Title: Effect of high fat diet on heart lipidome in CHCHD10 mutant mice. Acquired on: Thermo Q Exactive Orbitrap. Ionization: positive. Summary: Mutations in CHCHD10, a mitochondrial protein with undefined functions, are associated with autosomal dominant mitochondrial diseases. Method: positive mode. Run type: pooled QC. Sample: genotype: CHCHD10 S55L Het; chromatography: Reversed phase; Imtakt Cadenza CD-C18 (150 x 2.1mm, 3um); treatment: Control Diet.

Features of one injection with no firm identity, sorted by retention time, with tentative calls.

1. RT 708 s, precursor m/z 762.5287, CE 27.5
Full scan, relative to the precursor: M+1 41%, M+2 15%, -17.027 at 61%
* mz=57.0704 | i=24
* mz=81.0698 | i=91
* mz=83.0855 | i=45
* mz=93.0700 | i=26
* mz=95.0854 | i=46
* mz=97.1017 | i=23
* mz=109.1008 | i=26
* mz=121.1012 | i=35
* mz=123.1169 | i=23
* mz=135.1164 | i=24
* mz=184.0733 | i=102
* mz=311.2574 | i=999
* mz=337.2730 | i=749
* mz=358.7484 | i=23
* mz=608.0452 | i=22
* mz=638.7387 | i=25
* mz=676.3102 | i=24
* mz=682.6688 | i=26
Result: Ion formula probably C40H77NO10P+.
Fragment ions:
- 81.0698 = C6H9+
- 83.0855 = C6H11+
- 95.0854 = C7H11+
- 311.2574 = C19H35O3+
- 337.2730 = C21H37O3+

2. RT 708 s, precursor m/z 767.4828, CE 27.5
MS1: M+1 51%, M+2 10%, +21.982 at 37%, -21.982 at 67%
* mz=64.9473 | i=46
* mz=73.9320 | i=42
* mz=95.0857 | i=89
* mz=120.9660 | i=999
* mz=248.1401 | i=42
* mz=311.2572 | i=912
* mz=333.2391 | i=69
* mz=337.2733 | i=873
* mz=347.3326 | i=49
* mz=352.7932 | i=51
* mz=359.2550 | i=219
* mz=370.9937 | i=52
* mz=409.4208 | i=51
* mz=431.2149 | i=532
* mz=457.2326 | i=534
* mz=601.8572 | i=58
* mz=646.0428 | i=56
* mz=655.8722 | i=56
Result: Ion formula probably C40H73NaO10P+. Class: Glycerophospholipids. Confidence 0.83.
Fragment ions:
- 95.0857 = C7H11+
- 311.2572 = C19H35O3+
- 333.2391 = C19H34NaO3+
- 337.2733 = C21H37O3+
- 359.2550 = C21H36NaO3+
- 431.2149 = C19H37NaO7P+

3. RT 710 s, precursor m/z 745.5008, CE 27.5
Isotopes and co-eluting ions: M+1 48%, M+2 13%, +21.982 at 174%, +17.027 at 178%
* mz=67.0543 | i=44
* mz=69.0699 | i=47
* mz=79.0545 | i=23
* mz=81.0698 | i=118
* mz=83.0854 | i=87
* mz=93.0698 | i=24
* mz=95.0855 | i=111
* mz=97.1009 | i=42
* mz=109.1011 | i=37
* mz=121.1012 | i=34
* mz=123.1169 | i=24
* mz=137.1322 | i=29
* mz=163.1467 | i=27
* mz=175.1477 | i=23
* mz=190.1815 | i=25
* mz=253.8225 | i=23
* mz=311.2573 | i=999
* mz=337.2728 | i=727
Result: Ion formula probably C40H74O10P+.
Fragment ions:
- 67.0543 = C5H7+
- 69.0699 = C5H9+
- 81.0698 = C6H9+
- 83.0854 = C6H11+
- 95.0855 = C7H11+
- 97.1009 = C7H13+
- 311.2573 = C19H35O3+
- 337.2728 = C21H37O3+

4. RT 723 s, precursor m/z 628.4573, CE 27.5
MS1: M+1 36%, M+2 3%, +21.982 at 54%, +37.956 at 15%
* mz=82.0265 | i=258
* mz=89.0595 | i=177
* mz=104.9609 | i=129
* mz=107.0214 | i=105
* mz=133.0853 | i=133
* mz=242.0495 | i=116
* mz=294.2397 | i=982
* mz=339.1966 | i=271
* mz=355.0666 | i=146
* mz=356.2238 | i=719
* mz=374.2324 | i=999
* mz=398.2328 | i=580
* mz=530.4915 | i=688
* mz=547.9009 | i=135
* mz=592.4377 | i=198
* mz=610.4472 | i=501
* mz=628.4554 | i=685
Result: Ion formula probably C33H67NNaO6S+. Confidence 0.61.
Fragment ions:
- 82.0265 = C2H5NNaO+
- 104.9609 = H2NaO3S+
- 294.2397 = C16H33NNaO2+
- 339.1966 = C17H32NaO3S+
- 374.2324 = C17H37NNaO4S+
- 398.2328 = C19H37NNaO4S+
- 530.4915 = C33H65NNaO2+ loss of H2O4S
- 610.4472 = C33H65NNaO5S+ loss of H2O
- 628.4554 = C33H67NNaO6S+ precursor

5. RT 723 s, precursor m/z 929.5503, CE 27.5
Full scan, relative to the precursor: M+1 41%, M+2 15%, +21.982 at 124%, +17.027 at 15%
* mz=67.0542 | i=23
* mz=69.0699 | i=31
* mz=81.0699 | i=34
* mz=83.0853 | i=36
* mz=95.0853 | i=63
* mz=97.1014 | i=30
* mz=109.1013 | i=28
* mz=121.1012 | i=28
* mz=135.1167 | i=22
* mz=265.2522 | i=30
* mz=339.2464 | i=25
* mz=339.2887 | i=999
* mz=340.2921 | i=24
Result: Ion formula probably C45H87O15P2+. Confidence 0.51.
Fragment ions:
- 95.0853 = C7H11+
- 339.2887 = C21H39O3+
Ranked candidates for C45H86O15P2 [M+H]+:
- 20% CCCCCCCCC=CCCCCCCCC(=O)OCC(O)COP(=O)(O)OCC(O)COP(=O)(O)OCC(O)COC(=O)CCCCCCCC=CCCCCCCCC
- 80% something else

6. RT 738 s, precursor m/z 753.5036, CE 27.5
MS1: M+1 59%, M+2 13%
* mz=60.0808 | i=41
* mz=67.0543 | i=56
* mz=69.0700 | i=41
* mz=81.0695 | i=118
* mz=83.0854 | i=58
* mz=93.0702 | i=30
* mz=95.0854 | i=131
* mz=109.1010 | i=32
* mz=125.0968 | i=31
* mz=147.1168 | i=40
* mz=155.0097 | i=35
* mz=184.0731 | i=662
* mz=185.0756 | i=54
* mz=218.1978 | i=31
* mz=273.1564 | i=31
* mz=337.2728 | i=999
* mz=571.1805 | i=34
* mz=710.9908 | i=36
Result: Low-mass fragments fit 95.0854 C7H11+, 83.0854 C6H11+, 81.0695 C6H9+, 67.0543 C5H7+. Candidate ion formulas, none certain: C44H69N2O8+ (score 0.17, explains 83%). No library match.

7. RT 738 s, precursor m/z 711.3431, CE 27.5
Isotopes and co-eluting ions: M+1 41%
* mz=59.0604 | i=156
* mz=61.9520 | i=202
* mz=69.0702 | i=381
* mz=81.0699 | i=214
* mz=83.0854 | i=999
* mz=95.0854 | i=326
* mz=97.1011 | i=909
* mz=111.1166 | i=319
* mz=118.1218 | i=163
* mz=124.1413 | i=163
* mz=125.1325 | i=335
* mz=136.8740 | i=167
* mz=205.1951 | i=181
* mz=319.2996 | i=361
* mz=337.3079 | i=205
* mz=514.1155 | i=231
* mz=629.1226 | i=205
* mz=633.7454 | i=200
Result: Low-mass fragments fit 125.1325 C9H17+, 111.1166 C8H15+, 97.1011 C7H13+, 95.0854 C7H11+, 83.0854 C6H11+, 81.0699 C6H9+, 69.0702 C5H9+, 59.0604 C2H7N2+. No formula scored well. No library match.

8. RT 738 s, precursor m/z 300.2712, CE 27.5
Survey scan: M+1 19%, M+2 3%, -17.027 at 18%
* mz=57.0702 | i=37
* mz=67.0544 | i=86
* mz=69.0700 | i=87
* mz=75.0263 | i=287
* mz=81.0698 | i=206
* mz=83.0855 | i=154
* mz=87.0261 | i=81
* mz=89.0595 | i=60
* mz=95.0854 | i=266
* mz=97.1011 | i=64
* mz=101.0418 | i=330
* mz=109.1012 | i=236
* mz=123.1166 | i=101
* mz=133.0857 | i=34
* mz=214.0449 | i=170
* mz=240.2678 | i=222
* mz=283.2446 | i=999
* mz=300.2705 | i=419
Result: Ion C18H38NS+, likely [M+H]+ of C18H37NS; structure open. Confidence 0.87.
Fragment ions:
- 67.0544 = C5H7+
- 69.0700 = C5H9+
- 75.0263 = C3H7S+
- 81.0698 = C6H9+
- 83.0855 = C6H11+
- 87.0261 = C4H7S+
- 95.0854 = C7H11+
- 97.1011 = C7H13+
- 101.0418 = C5H9S+
- 109.1012 = C8H13+
- 123.1166 = C9H15+
- 240.2678 = C16H34N+ loss of C2H4S
- 283.2446 = C18H35S+ loss of NH3
- 300.2705 = C18H38NS+ precursor

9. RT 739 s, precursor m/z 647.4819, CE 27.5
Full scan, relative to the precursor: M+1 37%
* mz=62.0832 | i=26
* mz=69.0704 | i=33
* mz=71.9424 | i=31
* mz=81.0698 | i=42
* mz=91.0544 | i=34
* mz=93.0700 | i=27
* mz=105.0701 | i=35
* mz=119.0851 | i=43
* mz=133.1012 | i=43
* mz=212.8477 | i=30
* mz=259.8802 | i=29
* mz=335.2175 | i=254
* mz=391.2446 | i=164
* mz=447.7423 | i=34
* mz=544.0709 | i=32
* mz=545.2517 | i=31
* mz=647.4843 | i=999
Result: Candidate ion formulas, none certain: C34H67N2O9+ (score 0.64, explains 65%). If C34H67N2O9+: fragment formulas: 391.2446 C18H35N2O7+, 335.2175 C15H31N2O6+, 133.1012 C10H13+, 119.0851 C9H11+, 105.0701 C8H9+, 93.0700 C7H9+, 91.0544 C7H7+, 81.0698 C6H9+, 69.0704 C5H9+. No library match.

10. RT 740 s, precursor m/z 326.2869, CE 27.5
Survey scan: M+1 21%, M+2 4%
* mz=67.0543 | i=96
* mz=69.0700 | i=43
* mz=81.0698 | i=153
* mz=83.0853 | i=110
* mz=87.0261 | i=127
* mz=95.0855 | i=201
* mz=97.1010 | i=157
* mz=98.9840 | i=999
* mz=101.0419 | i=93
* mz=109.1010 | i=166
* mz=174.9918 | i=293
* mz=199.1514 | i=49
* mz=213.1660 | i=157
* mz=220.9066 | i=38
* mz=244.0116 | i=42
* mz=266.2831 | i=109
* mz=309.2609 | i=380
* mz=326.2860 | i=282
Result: Ion C20H40NS+, likely [M+H]+ of C20H39NS; structure open. A better scan would help confirm this. Confidence 0.89.
Fragment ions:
- 67.0543 = C5H7+
- 69.0700 = C5H9+
- 81.0698 = C6H9+
- 83.0853 = C6H11+
- 87.0261 = C4H7S+
- 95.0855 = C7H11+
- 97.1010 = C7H13+
- 101.0419 = C5H9S+
- 109.1010 = C8H13+
- 199.1514 = C12H23S+
- 213.1660 = C13H25S+
- 266.2831 = C18H36N+ loss of C2H4S
- 309.2609 = C20H37S+ loss of NH3
- 326.2860 = C20H40NS+ precursor
Ranked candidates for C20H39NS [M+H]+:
- 15% CCCCCCCCC=CCCCCCCCC1NCCS1 (in silico)
- 85% something else

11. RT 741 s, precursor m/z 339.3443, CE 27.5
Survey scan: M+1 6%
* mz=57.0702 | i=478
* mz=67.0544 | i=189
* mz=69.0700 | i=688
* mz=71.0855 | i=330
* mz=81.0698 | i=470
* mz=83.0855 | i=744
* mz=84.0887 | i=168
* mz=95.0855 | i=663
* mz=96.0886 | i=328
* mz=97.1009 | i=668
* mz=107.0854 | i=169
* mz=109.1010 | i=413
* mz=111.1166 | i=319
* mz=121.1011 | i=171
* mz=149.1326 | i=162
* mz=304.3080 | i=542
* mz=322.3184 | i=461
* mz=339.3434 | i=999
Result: A weak lead: FA 22:1 amide, C22H43NO, [M+H]+. What was isolated is the M+1 isotope of that ion. Confidence 0.91.

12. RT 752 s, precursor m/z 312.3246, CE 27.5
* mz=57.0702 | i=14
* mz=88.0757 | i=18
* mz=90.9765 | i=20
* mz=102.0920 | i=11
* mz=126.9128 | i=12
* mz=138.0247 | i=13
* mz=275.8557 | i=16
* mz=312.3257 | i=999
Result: Ion formula probably C20H42NO+. The call may need more than this one scan.

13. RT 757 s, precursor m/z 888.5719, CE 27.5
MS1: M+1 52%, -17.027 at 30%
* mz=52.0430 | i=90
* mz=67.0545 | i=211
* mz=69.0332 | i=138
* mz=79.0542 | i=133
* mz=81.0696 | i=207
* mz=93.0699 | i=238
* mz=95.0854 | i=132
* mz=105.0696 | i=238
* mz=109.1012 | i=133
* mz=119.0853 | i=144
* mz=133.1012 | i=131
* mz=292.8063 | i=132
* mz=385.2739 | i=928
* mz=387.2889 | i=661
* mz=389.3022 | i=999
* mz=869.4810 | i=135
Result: Composition C50H83NO10P+; not identified further. Confidence 0.97.
Fragment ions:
- 67.0545 = C5H7+
- 69.0332 = C4H5O+
- 79.0542 = C6H7+
- 81.0696 = C6H9+
- 93.0699 = C7H9+
- 95.0854 = C7H11+
- 105.0696 = C8H9+
- 109.1012 = C8H13+
- 119.0853 = C9H11+
- 133.1012 = C10H13+
- 385.2739 = C25H37O3+
- 387.2889 = C25H39O3+

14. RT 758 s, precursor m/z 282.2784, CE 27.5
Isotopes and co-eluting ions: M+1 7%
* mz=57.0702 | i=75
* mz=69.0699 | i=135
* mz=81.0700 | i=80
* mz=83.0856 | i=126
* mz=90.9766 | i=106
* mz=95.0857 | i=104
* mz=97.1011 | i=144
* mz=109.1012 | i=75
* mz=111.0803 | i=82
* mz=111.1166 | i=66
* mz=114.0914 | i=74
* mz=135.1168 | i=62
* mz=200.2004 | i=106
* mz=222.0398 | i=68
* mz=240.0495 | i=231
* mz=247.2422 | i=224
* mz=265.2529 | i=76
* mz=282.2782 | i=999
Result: Composition C18H36NO+; not identified further. Confidence 0.98.
Fragment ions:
- 57.0702 = C4H9+
- 69.0699 = C5H9+
- 81.0700 = C6H9+
- 83.0856 = C6H11+
- 95.0857 = C7H11+
- 97.1011 = C7H13+
- 109.1012 = C8H13+
- 111.0803 = C7H11O+
- 111.1166 = C8H15+
- 114.0914 = C6H12NO+
- 135.1168 = C10H15+
- 200.2004 = C12H26NO+ loss of C6H10
- 247.2422 = C18H31+ loss of H2O + NH3
- 265.2529 = C18H33O+ loss of NH3
- 282.2782 = C18H36NO+ precursor

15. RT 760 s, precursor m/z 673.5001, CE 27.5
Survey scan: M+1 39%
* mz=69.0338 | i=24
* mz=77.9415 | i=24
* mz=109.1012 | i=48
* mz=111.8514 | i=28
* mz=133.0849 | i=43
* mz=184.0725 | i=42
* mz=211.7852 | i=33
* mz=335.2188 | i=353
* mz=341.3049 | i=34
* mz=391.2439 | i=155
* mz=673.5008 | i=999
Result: Ion formula probably C39H70NaO7+.
Fragment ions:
- 69.0338 = C4H5O+
- 109.1012 = C8H13+
- 335.2188 = C18H32NaO4+
- 341.3049 = C21H41O3+
- 391.2439 = C21H36NaO5+
- 673.5008 = C39H70NaO7+ precursor

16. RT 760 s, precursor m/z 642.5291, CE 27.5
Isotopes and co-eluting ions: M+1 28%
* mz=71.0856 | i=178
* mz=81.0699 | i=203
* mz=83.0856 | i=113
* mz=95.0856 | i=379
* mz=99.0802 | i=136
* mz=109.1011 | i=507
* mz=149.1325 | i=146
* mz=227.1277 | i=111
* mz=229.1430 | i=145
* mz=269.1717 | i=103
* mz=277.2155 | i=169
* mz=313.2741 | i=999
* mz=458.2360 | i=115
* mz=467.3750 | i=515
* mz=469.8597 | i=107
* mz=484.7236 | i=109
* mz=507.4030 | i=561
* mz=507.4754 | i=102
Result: Ion formula probably C37H72NO7+. Confidence 0.69.
Fragment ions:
- 71.0856 = C5H11+
- 81.0699 = C6H9+
- 83.0856 = C6H11+
- 95.0856 = C7H11+
- 99.0802 = C6H11O+
- 109.1011 = C8H13+
- 149.1325 = C11H17+
- 227.1277 = C12H19O4+
- 229.1430 = C12H21O4+
- 277.2155 = C18H29O2+
- 313.2741 = C19H37O3+
- 507.4754 = C33H63O3+

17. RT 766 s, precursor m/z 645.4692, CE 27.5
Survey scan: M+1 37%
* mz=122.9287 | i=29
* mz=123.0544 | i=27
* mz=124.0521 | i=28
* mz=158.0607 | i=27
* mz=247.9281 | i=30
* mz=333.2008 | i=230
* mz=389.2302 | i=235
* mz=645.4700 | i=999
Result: Composition C37H66NaO7+; not identified further. This ion alone may not settle the call.

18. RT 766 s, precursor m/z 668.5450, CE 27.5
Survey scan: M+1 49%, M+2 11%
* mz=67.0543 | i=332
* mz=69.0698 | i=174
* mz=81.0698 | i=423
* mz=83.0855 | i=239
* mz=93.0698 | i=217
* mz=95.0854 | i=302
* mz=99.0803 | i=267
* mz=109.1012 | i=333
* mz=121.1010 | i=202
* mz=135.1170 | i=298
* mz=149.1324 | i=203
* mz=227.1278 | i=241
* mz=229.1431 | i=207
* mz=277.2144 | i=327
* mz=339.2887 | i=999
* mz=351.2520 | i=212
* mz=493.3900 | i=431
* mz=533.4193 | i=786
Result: Ion formula probably C39H74NO7+.
Fragment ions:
- 67.0543 = C5H7+
- 69.0698 = C5H9+
- 81.0698 = C6H9+
- 83.0855 = C6H11+
- 93.0698 = C7H9+
- 95.0854 = C7H11+
- 99.0803 = C6H11O+
- 109.1012 = C8H13+
- 121.1010 = C9H13+
- 135.1170 = C10H15+
- 149.1324 = C11H17+
- 227.1278 = C12H19O4+
- 229.1431 = C12H21O4+
- 339.2887 = C21H39O3+
- 351.2520 = C21H35O4+

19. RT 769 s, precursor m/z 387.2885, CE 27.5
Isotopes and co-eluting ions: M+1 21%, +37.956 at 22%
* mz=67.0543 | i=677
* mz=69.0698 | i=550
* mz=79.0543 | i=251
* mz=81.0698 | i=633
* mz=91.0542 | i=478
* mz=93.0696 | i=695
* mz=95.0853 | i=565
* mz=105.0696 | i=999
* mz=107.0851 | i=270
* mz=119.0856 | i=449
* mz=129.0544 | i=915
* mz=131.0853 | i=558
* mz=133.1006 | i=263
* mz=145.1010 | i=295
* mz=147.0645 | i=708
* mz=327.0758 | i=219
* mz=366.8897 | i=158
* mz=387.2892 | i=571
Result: Low-mass fragments fit 145.1010 C11H13+, 133.1006 C10H13+, 131.0853 C10H11+, 129.0544 C6H9O3+, 119.0856 C9H11+, 107.0851 C8H11+, 105.0696 C8H9+, 95.0853 C7H11+, 93.0696 C7H9+, 91.0542 C7H7+, 81.0698 C6H9+, 79.0543 C6H7+, 69.0698 C5H9+, 67.0543 C5H7+. No formula scored well. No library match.

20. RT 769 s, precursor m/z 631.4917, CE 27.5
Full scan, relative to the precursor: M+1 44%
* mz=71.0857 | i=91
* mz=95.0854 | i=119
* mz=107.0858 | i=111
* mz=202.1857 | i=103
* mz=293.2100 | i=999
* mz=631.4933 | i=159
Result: Candidate ion formulas, none certain: C39H67O6+ (score 0.88, explains 86%). The first would be C39H66O6 as [M+H]+. If C39H67O6+: fragments: 293.2100 C18H29O3+, 107.0858 C8H11+, 95.0854 C7H11+, 71.0857 C5H11+. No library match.

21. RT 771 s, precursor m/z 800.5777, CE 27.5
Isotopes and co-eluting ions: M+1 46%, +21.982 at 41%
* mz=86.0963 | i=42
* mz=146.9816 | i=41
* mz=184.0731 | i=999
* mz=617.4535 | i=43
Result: Likely the lipid PC 36:3;O (C44H82NO9P, [M+H]+). Confidence 0.87.
Fragment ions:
- 86.0963 = C5H12N+
- 617.4535 = C34H66O7P+

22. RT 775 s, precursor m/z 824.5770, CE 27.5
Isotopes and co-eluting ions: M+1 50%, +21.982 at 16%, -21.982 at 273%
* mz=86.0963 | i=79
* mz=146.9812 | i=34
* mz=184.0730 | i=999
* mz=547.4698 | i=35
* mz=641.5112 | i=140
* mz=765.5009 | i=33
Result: Likely the lipid PC 38:5;O (C46H82NO9P, [M+H]+). Confidence 0.76.
Fragment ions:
- 86.0963 = C5H12N+

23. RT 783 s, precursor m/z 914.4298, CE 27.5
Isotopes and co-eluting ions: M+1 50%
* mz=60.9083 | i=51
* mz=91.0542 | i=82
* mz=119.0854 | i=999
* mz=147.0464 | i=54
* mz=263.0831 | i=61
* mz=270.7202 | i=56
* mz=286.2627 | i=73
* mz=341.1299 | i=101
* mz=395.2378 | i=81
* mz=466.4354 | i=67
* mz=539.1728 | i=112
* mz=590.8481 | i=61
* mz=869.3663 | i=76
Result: Low-mass fragments fit 119.0854 C9H11+, 91.0542 C7H7+. No formula scored well. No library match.

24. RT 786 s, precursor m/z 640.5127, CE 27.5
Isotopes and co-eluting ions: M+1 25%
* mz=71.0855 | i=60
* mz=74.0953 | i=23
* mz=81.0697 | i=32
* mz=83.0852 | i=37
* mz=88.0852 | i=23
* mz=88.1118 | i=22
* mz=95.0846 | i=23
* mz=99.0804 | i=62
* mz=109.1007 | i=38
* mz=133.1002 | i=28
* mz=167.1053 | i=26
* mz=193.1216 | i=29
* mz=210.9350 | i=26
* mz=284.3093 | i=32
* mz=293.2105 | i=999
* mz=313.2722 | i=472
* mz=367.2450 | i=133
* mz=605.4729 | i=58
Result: Ion C37H70NO7+, likely [M+NH4]+ of C37H66O7; structure open. Confidence 0.94.
Fragment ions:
- 71.0855 = C5H11+
- 99.0804 = C6H11O+
- 293.2105 = C18H29O3+
- 313.2722 = C19H37O3+

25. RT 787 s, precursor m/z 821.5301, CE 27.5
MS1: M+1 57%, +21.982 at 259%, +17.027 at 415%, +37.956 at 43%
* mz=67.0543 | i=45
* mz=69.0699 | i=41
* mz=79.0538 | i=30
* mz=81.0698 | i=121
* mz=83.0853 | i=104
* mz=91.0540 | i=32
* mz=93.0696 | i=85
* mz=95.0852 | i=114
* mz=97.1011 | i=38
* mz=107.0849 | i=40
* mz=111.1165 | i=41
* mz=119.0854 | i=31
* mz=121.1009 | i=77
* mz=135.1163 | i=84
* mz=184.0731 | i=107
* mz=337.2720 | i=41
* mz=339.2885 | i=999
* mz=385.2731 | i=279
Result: Ion C46H78O10P+, likely [M+H]+ of C46H77O10P; structure open. Confidence 0.76.
Fragment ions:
- 67.0543 = C5H7+
- 69.0699 = C5H9+
- 81.0698 = C6H9+
- 83.0853 = C6H11+
- 93.0696 = C7H9+
- 95.0852 = C7H11+
- 111.1165 = C8H15+
- 121.1009 = C9H13+
- 135.1163 = C10H15+
- 337.2720 = C21H37O3+
- 339.2885 = C21H39O3+
- 385.2731 = C25H37O3+
